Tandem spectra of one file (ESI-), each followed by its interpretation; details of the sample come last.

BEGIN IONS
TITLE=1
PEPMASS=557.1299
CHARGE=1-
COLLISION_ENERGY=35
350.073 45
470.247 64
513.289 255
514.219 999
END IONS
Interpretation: Ion formula probably C27H25O13-. A better scan would help confirm this. Some main peaks are unassigned, so the spectrum may be mixed. tR 56.0 min.

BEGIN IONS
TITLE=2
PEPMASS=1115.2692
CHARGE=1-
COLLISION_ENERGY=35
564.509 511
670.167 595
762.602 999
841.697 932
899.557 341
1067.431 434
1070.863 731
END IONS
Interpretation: Ion formula probably C54H51O26-. Another ion of the same compound would help confirm this. Some main peaks are unassigned, so the spectrum may be mixed. tR 56.1 min.

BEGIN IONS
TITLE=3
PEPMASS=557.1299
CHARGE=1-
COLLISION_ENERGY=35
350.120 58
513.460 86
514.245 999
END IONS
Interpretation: Ion formula probably C27H25O13-. A better scan would help confirm this. Some main peaks are unassigned, so the spectrum may be mixed. tR 56.0 min.

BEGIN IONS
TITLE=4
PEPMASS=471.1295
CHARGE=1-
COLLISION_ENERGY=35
162.972 321
307.118 999 C16H19O6-
325.156 68
427.218 387
END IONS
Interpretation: Tentatively O=C(C=Cc1ccc(O)cc1)OCC1OC(OC(=O)C=Cc2ccc(O)cc2)C(O)C(O)C1O or a related isomer (C24H24O10, [M-H]-). A better scan would help confirm this. tR 56.0 min.

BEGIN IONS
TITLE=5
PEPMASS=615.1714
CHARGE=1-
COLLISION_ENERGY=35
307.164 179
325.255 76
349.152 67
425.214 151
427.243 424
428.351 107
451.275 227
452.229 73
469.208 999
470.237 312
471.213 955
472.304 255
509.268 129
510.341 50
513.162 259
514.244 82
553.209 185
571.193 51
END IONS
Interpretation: The ion is C30H31O14-. A better scan would help confirm this. Some main peaks are unassigned, so the spectrum may be mixed. tR 56.1 min.

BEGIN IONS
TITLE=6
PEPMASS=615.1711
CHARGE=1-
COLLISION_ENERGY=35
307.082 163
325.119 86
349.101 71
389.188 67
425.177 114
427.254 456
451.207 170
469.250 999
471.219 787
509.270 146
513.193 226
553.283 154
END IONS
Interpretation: The ion is C30H31O14-. A better scan would help confirm this. Some main peaks are unassigned, so the spectrum may be mixed. tR 56.1 min.

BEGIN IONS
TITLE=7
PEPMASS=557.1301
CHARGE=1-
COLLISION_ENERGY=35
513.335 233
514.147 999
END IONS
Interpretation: Ion formula probably C27H25O13-. A better scan would help confirm this. Some main peaks are unassigned, so the spectrum may be mixed. tR 56.0 min.

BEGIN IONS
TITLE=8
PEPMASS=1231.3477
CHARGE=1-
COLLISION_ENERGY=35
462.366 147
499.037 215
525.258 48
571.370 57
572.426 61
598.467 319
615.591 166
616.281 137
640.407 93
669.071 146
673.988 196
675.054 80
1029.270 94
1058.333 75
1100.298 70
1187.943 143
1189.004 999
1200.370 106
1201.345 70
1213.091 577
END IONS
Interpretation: Ion formula probably C60H63O28-. Another ion of the same compound would help confirm this. Some main peaks are unassigned, so the spectrum may be mixed. tR 55.9 min.

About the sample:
Listed for the study as a whole: Petroselinum crispum, blank sample
Acquired on: LTQ-FT (Thermo Fisher Scientific)
Sample: cultivar: Paramount; organism: Petroselinum crispum; treatment: cultivation shelf grown; tissue: shoot
Data set: LC-MS analysis of parsley
